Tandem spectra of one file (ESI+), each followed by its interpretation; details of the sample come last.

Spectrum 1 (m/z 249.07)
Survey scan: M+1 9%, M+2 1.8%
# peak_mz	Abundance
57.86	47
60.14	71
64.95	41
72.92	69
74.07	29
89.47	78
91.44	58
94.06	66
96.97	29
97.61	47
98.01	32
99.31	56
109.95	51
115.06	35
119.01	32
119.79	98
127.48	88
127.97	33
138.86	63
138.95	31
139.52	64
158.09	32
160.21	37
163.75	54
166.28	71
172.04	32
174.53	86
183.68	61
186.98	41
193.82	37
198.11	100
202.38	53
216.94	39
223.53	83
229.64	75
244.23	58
Tentative composition C8H13N2O7+. The call may need more than this one scan. Eluted at 6.5 min. Collision energy 15.

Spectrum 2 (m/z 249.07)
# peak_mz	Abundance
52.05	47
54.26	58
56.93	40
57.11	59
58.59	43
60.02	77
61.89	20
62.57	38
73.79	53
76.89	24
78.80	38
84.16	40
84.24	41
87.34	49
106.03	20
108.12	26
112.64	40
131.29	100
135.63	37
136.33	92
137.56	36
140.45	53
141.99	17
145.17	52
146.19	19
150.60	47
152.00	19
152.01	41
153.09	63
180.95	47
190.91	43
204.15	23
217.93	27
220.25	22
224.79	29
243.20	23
Tentative composition C8H13N2O7+. The call may need more than this one scan. Eluted at 2.5 min. Collision energy 15.

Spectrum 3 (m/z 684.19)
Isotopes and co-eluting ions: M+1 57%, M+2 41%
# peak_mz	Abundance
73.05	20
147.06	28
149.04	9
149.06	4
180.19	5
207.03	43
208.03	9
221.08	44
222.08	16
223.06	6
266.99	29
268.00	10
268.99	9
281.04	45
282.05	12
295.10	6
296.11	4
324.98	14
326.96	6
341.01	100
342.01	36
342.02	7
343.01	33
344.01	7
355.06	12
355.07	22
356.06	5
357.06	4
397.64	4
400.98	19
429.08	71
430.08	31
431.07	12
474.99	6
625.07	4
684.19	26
Likely siloxane background ion. This scan alone may not settle the call. Eluted at 25.0 min. Collision energy 15.

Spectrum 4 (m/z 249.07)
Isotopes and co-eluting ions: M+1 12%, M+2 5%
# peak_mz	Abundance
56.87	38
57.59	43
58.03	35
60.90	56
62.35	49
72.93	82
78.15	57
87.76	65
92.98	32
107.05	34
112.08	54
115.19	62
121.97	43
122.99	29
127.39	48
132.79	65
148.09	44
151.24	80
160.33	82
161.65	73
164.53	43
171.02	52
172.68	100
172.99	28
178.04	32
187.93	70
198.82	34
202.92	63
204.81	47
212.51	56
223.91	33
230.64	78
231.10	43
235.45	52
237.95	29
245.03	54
Tentative composition C8H13N2O7+. The call may need more than this one scan. Eluted at 7.9 min. Collision energy 15.

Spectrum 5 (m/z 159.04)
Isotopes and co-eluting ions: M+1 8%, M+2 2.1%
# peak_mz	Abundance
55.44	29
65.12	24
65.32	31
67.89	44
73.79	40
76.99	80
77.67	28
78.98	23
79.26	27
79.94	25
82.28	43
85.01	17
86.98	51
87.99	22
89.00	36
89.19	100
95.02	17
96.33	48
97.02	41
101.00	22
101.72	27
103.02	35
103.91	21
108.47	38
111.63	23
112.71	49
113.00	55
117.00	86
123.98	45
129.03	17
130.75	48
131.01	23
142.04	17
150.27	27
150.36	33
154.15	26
Tentative composition C10H7O2+. The call may need more than this one scan. Eluted at 8.1 min. Collision energy 15.

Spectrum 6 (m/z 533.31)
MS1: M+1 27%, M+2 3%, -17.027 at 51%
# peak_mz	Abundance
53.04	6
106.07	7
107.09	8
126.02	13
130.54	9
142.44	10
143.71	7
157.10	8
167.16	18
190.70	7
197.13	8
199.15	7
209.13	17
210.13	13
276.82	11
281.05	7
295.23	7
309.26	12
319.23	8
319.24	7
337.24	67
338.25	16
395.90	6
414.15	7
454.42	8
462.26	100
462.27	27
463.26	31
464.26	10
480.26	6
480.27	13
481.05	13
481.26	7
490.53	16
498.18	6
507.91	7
Tentative composition C27H49O8S+. The call may need more than this one scan. Eluted at 8.6 min. Collision energy 15.

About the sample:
Mass spectrometer: Waters SYNAPT G2-S
